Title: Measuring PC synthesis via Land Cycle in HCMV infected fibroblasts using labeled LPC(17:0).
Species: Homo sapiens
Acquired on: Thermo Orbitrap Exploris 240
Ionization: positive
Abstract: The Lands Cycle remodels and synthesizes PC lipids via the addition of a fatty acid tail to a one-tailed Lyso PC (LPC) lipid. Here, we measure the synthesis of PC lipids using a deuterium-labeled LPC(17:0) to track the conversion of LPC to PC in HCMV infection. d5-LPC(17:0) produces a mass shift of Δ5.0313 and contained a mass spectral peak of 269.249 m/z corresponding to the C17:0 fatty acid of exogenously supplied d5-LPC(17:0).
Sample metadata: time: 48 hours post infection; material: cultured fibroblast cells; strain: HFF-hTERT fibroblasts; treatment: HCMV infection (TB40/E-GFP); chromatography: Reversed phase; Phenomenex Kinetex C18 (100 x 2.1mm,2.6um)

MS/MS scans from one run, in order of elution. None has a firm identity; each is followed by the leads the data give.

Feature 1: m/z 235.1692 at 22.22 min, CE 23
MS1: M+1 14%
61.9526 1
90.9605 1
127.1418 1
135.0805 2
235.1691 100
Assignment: Ion formula C15H23O2+; adduct and structure open.

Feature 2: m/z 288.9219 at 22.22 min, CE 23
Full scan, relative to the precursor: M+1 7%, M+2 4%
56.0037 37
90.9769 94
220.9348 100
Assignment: Reads as inorganic or metal-containing ion. This scan alone may not settle the call.

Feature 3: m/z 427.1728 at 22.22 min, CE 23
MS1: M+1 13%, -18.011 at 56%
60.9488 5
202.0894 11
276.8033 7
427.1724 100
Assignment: Tentative composition C22H28NaO7+. Another ion of the same compound would help confirm this.

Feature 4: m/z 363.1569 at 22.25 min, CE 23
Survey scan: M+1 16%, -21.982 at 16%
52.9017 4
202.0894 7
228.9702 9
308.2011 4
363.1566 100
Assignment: Tentative composition C21H24NaO4+. Another ion of the same compound would help confirm this.

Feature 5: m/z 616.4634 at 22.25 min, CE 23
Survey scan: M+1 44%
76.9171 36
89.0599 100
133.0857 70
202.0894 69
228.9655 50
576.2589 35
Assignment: Likely formula C30H62O11 ([M+NH4]+, ion C30H66NO11+). Some main peaks are unassigned, so the spectrum may be mixed.

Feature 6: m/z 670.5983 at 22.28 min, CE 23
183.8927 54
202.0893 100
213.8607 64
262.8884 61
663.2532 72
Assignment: Tentative composition C40H80NO6+. This scan alone may not settle the call. Some main peaks are unassigned, so the spectrum may be mixed. The spectrum may be mixed.

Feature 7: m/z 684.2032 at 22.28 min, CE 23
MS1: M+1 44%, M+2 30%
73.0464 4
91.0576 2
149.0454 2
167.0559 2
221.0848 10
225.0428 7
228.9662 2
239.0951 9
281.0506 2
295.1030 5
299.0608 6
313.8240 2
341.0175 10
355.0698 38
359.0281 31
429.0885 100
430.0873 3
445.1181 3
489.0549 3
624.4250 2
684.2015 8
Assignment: Reads as siloxane background ion.

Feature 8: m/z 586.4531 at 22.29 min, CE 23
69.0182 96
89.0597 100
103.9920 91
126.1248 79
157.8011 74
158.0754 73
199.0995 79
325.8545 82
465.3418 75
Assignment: Ion formula C29H64NO10+; adduct and structure open. This scan alone may not settle the call. Some main peaks are unassigned, so the spectrum may be mixed. The spectrum may be mixed.

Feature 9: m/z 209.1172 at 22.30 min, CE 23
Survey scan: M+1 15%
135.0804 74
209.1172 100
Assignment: Ion formula C12H17O3+; adduct and structure open. This scan alone may not settle the call.
Peak formulas, by exact mass: 135.0804 = C9H11O+ loss of C3H6O2 | 209.1172 = C12H17O3+ precursor

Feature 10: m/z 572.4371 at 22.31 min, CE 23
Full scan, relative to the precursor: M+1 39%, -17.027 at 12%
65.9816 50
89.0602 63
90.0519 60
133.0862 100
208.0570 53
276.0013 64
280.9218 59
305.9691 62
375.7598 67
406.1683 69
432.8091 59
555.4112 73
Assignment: Tentative composition C28H62NO10+. This scan alone may not settle the call.

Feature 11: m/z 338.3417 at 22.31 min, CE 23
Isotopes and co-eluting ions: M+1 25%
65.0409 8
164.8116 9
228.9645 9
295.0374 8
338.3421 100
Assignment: Tentative composition C22H44NO+. This scan alone may not settle the call.

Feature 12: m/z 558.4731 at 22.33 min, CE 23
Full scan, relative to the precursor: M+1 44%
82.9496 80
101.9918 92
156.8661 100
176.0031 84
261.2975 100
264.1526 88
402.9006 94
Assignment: Tentative composition C32H64NO6+. This scan alone may not settle the call. Some main peaks are unassigned, so the spectrum may be mixed.

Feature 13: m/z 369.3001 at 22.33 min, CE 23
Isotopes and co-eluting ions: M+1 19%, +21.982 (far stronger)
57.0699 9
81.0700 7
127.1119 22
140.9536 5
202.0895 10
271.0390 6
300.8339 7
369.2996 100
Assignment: Tentative composition C22H41O4+.
Peak formulas, by exact mass: 57.0699 = C4H9+ | 81.0700 = C6H9+ | 127.1119 = C8H15O+ | 369.2996 = C22H41O4+ precursor

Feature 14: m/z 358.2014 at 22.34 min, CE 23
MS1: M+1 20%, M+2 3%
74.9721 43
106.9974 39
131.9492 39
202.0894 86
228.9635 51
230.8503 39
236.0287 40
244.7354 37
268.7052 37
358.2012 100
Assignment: Ion formula C21H28NO4+; adduct and structure open. This scan alone may not settle the call. Some main peaks are unassigned, so the spectrum may be mixed.

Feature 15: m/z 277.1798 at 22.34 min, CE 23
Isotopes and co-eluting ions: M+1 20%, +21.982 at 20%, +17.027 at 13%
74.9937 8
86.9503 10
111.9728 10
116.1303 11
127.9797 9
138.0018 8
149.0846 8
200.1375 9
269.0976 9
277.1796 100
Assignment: Tentative composition C17H25O3+. This scan alone may not settle the call.

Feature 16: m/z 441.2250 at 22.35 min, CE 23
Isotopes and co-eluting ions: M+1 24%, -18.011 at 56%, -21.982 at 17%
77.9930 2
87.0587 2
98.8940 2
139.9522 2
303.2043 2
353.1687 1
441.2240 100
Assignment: Tentative composition C24H34NaO6+. This scan alone may not settle the call.
